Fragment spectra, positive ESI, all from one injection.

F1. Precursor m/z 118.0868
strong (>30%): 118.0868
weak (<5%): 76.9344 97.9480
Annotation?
Best ion formula, uncertain: C5H12NO2+. A better scan would help confirm this. Retention 9.3 min.

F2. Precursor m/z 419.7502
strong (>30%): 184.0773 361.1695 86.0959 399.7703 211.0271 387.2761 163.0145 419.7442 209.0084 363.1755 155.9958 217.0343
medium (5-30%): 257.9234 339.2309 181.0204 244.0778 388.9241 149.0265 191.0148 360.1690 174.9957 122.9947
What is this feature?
No confident match or formula. Retention 7.9 min.

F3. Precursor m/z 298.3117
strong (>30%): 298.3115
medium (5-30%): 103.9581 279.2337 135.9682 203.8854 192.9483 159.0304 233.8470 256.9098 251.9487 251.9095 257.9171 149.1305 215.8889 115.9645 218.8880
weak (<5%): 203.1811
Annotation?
Ion formula C19H40NO+; adduct and structure open. A better scan would help confirm this. Retention 8.7 min.

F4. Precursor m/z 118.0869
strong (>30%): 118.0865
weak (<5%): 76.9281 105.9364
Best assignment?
Best ion formula, uncertain: C5H12NO2+. A better scan would help confirm this. Retention 9.3 min.

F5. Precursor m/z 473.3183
strong (>30%): 473.3194 [C29H46O3P+ (precursor)] 361.1913 [C21H30O3P+] 305.1284 [C17H22O3P+] 417.2576 [C25H38O3P+ loss of C4H8]
medium (5-30%): 249.0686 362.1942 361.1555 419.2750 361.7502 450.2371 173.0327 250.0707 282.1658
weak (<5%): 245.0948 248.8810 339.1552 363.1766 249.0342 296.0993 306.1332 361.0970 241.0069
Identity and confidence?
Ion C29H46O3P+, likely [M+H]+ of C29H45O3P; structure open. Likely class: Benzene and substituted derivatives. Retention 9.3 min.
Candidates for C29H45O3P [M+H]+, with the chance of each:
  CC(C)(C)c1ccc(OP(C)(=O)Oc2ccc(C(C)(C)C)cc2C(C)(C)C)c(C(C)(C)C)c1: 0.25
  bis(2,4-ditert-butylphenyl) methyl phosphite, COP(Oc1ccc(C(C)(C)C)cc1C(C)(C)C)Oc1ccc(C(C)(C)C)cc1C(C)(C)C: 0.14
  Cc1cc(C(C)(C)C)c(OP(O)Oc2ccc(C(C)(C)C)cc2C(C)(C)C)c(C(C)(C)C)c1: 0.11
  not listed: 0.50

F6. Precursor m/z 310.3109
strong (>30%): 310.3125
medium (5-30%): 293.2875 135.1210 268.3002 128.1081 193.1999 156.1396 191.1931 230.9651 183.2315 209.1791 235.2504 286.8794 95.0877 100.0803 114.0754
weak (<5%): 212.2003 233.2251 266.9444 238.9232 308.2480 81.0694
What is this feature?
Best ion formula, uncertain: C20H40NO+. Retention 7.8 min.

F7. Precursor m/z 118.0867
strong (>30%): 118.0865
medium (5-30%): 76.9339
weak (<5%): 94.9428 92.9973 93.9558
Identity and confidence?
Best ion formula, uncertain: C5H12NO2+. Retention 8.8 min.

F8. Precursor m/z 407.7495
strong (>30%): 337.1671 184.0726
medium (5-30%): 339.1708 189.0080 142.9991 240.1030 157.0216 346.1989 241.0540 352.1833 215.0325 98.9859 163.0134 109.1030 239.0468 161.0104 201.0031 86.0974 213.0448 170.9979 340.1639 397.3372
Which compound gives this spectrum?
Unknown. Retention 9.2 min.

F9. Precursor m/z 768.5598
strong (>30%): 627.5379 [C41H71O4+] 184.0732 [C5H15NO4P+] 768.5536 [C43H79NO8P+ (precursor)]
medium (5-30%): 341.3066 [C21H41O3+] 628.5485 707.5606 95.0865 [C7H11+] 630.5439 [C40H72NO4+] 203.1869 149.1301 203.1463 164.0790 185.1343 339.2916 362.1954 613.5781 703.1255 356.9806 629.5674 86.0938 121.0992 209.1284 [C9H22O3P+]
Best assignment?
Best ion formula, uncertain: C43H79NO8P+. Likely class: Glycerophospholipids. Retention 8.3 min.

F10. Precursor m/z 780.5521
strong (>30%): 184.0739 780.5493 [C42H80NNaO8P+ (precursor)]
medium (5-30%): 597.4818 721.4733 [C39H71NaO8P+ loss of C3H9N] 146.9840 [C4H4O4P+] 125.0017
weak (<5%): 722.4821 575.5061 777.5462 86.0960 598.4899
What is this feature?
Best ion formula, uncertain: C42H80NNaO8P+. Retention 9.3 min.

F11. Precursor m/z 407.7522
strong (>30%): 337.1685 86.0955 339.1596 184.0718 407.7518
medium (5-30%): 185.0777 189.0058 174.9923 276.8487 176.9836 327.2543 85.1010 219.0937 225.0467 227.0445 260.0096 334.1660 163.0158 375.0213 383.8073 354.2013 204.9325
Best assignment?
Unassigned. Retention 9.0 min.

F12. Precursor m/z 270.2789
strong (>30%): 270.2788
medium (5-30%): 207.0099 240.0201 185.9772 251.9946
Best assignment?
Best ion formula, uncertain: C17H36NO+. A better scan would help confirm this. Retention 8.3 min.

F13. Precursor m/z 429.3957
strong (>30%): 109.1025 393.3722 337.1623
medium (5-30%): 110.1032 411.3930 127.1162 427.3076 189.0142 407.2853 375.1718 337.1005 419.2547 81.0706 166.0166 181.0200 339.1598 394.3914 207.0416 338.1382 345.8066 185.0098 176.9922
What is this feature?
Best ion formula, uncertain: C26H53O4+. A better scan would help confirm this. Much of the strong signal is not assigned to this ion. Retention 9.2 min.

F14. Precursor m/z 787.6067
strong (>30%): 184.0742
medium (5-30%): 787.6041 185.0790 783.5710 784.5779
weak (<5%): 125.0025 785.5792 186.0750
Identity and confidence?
Ion formula C44H85NO8P+; adduct and structure open. Likely class: Glycerophospholipids. The selected precursor is its M+1 isotope peak. Retention 9.0 min.

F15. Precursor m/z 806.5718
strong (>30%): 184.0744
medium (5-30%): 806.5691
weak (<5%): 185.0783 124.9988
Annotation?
Likely the lipid PC 38:6 (C46H80NO8P, [M+H]+). Retention 7.4 min.

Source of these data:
Organism or sample type: Mus musculus
Mass spectrometer: Bruker impact HD (Q-TOF)
Preparation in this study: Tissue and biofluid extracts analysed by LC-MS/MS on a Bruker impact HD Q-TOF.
Material: serum
Treatment: poly(I:C) (maternal immune stimulation)
Time: embryonic day 17.5
Title: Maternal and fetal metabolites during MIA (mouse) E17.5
Tags: Microbiome, pregnancy, fetomaternal
